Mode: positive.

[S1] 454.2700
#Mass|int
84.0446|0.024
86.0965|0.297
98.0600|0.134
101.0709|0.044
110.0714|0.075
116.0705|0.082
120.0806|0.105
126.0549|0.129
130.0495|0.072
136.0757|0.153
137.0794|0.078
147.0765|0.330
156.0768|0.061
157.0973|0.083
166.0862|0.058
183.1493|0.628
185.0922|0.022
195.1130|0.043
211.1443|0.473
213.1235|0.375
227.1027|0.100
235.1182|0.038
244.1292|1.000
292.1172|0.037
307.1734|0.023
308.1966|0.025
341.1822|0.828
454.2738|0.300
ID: Small ions: 157.0973 C7H13N2O2+, 147.0765 C5H11N2O3+, 120.0806 C8H10N+, 116.0705 C5H10NO2+, 86.0965 C5H12N+. Observed at 31 s.

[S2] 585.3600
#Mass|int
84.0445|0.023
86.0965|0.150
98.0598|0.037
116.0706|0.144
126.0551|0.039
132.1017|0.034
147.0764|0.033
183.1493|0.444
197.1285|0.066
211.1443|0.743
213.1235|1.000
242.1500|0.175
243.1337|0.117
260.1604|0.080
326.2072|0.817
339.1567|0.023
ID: Ion formula probably C27H49N6O8+. Observed at 35 s.

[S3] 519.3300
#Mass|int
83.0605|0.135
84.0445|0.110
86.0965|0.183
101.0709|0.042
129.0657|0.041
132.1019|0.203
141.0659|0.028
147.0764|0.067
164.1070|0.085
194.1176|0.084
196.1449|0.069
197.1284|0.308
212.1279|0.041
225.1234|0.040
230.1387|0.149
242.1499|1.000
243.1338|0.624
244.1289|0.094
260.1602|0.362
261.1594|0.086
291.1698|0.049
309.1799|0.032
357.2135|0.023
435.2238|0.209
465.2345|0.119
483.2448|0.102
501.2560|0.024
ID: Small ions: 147.0764 C5H11N2O3+, 86.0965 C5H12N+, 84.0445 C4H6NO+, 83.0605 C4H7N2+. Observed at 36 s.

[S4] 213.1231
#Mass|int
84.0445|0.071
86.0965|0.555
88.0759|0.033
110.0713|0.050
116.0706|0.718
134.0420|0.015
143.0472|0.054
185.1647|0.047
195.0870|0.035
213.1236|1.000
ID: Main product ions: 116.0706 C5H10NO2+, 88.0759 C4H10NO+, 86.0965 C5H12N+, 84.0445 C4H6NO+. Ion formula probably C10H17N2O3+. Likely class: Carboxylic acids and derivatives. Observed at 43 s.
Structure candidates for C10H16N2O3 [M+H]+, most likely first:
  Pro-Pro, O=C(O)C1CCCN1C(=O)C1CCCN1 29%
  other 71%

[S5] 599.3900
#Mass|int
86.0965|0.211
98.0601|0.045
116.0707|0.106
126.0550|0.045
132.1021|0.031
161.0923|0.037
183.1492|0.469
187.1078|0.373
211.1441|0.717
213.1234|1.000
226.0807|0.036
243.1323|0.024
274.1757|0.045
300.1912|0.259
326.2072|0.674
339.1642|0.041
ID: Small ions: 116.0707 C5H10NO2+, 86.0965 C5H12N+. Observed at 43 s.

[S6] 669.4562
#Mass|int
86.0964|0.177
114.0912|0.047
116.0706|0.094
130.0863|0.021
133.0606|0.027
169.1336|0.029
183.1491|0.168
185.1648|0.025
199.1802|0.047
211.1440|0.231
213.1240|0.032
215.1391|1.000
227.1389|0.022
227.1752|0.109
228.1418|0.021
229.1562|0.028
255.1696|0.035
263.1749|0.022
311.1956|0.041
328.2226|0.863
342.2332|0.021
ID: Small ions: 116.0706 C5H10NO2+, 86.0964 C5H12N+. Observed at 117 s.

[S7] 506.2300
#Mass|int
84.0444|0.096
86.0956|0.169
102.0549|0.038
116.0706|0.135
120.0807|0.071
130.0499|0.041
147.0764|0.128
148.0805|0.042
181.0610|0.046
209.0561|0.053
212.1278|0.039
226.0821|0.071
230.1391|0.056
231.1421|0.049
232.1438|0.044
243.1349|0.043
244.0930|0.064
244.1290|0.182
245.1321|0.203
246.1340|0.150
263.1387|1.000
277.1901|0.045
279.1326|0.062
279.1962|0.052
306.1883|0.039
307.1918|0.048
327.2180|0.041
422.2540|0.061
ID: Small ions: 147.0764 C5H11N2O3+, 120.0807 C8H10N+, 116.0706 C5H10NO2+, 86.0956 C5H12N+, 84.0444 C4H6NO+. Observed at 125 s.

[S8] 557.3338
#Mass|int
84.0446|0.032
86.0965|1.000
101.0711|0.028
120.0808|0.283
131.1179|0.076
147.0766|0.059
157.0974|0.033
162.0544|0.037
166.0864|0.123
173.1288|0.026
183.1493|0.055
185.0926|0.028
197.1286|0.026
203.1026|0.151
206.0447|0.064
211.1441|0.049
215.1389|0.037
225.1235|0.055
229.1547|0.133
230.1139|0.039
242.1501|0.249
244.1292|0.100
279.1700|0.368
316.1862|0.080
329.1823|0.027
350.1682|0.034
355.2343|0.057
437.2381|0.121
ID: [2M+H]+ of C15H22N2O3; a weak lead is H-Ile-Phe, CCC(C)C(N)C(=O)NC(Cc1ccccc1)C(=O)O or something close to it. This ion alone may not settle the call. Observed at 136 s.

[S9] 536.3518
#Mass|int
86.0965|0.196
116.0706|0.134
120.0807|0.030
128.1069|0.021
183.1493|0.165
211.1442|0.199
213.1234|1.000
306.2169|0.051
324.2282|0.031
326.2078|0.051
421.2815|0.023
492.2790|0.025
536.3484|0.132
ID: Small ions: 116.0706 C5H10NO2+, 86.0965 C5H12N+. Observed at 144 s.

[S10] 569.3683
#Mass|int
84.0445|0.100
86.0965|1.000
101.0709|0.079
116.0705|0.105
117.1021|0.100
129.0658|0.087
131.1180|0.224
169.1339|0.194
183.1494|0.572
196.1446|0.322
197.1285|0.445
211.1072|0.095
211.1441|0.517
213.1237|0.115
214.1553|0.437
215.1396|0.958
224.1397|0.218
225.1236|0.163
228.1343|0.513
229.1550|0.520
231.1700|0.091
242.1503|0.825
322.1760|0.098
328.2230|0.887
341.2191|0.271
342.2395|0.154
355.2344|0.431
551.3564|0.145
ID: Precursor loses H2O to 551.3564. Ion formula probably C27H49N6O7+. This scan alone may not settle the call. Observed at 164 s.

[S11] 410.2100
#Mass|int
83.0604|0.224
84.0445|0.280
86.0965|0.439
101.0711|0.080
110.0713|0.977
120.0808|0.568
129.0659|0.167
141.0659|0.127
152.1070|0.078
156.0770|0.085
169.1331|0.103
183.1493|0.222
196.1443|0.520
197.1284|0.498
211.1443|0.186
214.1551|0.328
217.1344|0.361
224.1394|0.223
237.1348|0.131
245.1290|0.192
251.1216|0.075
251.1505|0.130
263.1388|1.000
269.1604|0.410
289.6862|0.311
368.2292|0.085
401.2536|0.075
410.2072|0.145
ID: Ion formula probably C20H32N3O4S+. Observed at 168 s.
Structure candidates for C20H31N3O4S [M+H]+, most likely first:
  Leu-Met-Phe, CSCCC(NC(=O)C(N)CC(C)C)C(=O)NC(Cc1ccccc1)C(=O)O 14%
  Met-Leu-Phe acetate salt, CSCCC(N)C(=O)NC(CC(C)C)C(=O)NC(Cc1ccccc1)C(=O)O 11%
  Phe-Met-Leu, CSCCC(NC(=O)C(N)Cc1ccccc1)C(=O)NC(CC(C)C)C(=O)O 6%
  Met-Ile-Phe, CCC(C)C(NC(=O)C(N)CCSC)C(=O)NC(Cc1ccccc1)C(=O)O 4%
  Ile-Met-Phe, CCC(C)C(N)C(=O)NC(CCSC)C(=O)NC(Cc1ccccc1)C(=O)O 3%
  other 62%

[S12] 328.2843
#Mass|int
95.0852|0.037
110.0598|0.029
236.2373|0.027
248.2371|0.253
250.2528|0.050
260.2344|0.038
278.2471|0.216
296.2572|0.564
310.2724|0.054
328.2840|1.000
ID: Precursor loses CH4O to 296.2572. Ion formula probably C19H38NO3+. This scan alone may not settle the call. Observed at 269 s.

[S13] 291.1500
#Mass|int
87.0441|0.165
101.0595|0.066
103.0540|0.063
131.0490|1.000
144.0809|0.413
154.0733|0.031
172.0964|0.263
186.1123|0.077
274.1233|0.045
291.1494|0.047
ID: Tentatively N-[2-(1H-indol-3-yl)ethyl]-3-phenylprop-2-enamide, O=C(C=Cc1ccccc1)NCCc1c[nH]c2ccccc12 (C19H18N2O, [M+H]+). Likely class: Indoles and derivatives. Observed at 270 s.
Structure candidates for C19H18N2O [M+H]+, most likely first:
  N-[2-(1H-indol-3-yl)ethyl]-3-phenylprop-2-enamide, O=C(C=Cc1ccccc1)NCCc1c[nH]c2ccccc12 59%
  other 41%

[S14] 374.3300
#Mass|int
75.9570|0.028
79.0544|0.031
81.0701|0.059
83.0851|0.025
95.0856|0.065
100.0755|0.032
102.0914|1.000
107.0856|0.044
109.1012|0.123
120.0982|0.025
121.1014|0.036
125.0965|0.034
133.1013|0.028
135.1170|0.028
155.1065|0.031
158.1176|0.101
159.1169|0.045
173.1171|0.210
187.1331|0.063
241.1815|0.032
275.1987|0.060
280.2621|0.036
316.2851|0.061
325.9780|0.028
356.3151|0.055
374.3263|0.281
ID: Small ions: 109.1012 C8H13+, 95.0856 C7H11+, 81.0701 C6H9+. Observed at 287 s.

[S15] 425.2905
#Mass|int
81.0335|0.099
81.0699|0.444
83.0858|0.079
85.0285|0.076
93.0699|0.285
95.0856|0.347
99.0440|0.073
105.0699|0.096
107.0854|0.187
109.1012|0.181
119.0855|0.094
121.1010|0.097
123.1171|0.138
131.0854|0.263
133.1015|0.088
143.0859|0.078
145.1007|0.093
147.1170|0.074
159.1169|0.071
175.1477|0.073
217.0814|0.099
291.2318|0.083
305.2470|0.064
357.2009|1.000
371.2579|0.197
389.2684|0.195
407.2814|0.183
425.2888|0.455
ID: Precursor loses H2O to 407.2814, 2 H2O to 389.2684, 3 H2O to 371.2579. Ion C24H41O6+, likely [M+H]+ of C24H40O6; structure open. Observed at 295 s.

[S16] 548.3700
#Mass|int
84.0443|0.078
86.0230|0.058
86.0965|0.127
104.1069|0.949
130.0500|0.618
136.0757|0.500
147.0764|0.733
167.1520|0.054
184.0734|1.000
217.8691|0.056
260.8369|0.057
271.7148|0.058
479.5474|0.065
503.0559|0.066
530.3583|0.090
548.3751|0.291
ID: Main product ions: 184.0734 C5H15NO4P+, 104.1069 C5H14NO+. Likely the lipid LPC 20:2 (C28H54NO7P, [M+H]+). Observed at 317 s.

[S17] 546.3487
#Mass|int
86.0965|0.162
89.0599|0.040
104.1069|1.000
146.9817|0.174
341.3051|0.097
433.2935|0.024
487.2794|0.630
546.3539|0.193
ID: Likely the lipid LPC 18:0 (C26H54NO7P, [M+Na]+). This ion alone may not settle the call. Observed at 325 s.

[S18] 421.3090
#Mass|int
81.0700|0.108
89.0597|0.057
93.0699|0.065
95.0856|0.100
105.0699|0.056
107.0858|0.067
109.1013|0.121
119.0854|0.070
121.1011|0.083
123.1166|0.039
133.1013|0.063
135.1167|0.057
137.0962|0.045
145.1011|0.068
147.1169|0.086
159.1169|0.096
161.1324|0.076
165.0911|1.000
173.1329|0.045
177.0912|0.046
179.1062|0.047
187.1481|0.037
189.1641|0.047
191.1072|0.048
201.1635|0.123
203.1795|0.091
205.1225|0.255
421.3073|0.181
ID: Ion formula probably C29H41O2+. Observed at 331 s.
Structure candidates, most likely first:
  CC(C)=CCCC(C)=CC=CC(C)=CC=CC1(C)CCc2c(C)c(O)c(C)c(C)c2O1 as [M+H]+ 19%
  COc1cc(C)c(OC)c(CC=C(C)CC(O)C=C(C)CCC=C(C)C(O)CC=C(C)C)c1 as [M+H-2H2O]+ (in silico) 5%
  CC(=CCCC(C)=CCCC1(C)CCc2c(C)c(O)c(C)c(C)c2O1)CCC=C(CO)CO as [M+H-2H2O]+ 3%
  other 73%

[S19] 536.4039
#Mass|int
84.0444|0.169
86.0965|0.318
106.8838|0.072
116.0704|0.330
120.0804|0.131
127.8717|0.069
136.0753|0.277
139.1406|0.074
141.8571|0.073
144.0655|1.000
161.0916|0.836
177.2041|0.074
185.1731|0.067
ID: Ion formula probably C30H54N3O5+. Likely class: Carboxylic acids and derivatives. Observed at 331 s.

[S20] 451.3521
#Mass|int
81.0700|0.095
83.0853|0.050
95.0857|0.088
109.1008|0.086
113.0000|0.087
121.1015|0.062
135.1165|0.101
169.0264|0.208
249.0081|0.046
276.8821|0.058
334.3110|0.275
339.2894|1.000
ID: Ion formula probably C26H47N2O4+. Observed at 336 s.

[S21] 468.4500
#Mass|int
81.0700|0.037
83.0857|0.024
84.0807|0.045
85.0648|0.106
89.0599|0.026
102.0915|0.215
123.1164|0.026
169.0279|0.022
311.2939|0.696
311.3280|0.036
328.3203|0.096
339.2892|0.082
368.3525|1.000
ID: Small ions: 102.0915 C5H12NO+. Formula candidates: C28H58N3O2+ 0.15. Observed at 343 s.

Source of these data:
Source: Zea mays, Bacillus subtilis
MS platform: Q-Exactive
Preparation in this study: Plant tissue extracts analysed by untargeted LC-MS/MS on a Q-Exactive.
Material: seed
Time: time point T4
Project: Corn Time Laps II
Tags: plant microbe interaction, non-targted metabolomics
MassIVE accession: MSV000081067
